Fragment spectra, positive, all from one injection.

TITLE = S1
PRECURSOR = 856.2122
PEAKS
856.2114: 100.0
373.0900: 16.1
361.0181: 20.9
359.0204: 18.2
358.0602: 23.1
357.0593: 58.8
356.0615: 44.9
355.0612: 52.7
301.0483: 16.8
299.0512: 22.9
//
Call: Tentative composition C42H40NaO18+. The selected precursor is its M+1 isotope peak. Eluted at 7.6 min.

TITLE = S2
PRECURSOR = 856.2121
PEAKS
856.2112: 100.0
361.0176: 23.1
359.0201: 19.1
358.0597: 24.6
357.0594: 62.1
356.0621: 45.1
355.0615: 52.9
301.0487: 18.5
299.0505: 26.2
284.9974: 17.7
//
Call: Tentative composition C42H40NaO18+. The selected precursor is its M+1 isotope peak. Eluted at 7.7 min.

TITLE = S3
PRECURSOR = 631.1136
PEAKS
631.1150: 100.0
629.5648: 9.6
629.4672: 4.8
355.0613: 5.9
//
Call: Likely inorganic or metal-containing ion. A better scan would help confirm this. Eluted at 8.2 min.

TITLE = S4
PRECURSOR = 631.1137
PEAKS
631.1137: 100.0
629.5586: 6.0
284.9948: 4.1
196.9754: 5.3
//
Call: Likely inorganic or metal-containing ion. A better scan would help confirm this. Eluted at 8.2 min.

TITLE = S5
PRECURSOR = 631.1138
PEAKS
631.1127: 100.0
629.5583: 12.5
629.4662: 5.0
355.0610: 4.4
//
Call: Likely inorganic or metal-containing ion. A better scan would help confirm this. Eluted at 8.2 min.

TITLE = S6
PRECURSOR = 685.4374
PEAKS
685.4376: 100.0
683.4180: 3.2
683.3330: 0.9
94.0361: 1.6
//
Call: The ion is C42H63NaO4P+. This ion alone may not settle the call. Eluted at 8.2 min.

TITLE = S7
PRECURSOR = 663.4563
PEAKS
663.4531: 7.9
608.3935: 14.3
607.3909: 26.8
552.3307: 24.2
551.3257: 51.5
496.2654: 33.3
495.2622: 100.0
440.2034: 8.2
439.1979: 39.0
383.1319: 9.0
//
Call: The ion is C42H64O4P+. A better scan would help confirm this. Eluted at 8.3 min.

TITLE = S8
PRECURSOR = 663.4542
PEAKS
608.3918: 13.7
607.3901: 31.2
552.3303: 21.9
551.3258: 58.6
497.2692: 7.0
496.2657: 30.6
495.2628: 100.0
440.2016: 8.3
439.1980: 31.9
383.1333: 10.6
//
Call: The ion is C42H64O4P+. A better scan would help confirm this. Eluted at 8.3 min.

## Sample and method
Instrument: impact HD
Study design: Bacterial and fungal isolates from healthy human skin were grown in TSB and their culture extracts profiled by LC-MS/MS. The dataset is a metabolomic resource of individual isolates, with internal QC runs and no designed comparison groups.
This injection: run type: pooled QC
Dataset: Human Skin Microbiome Isolates
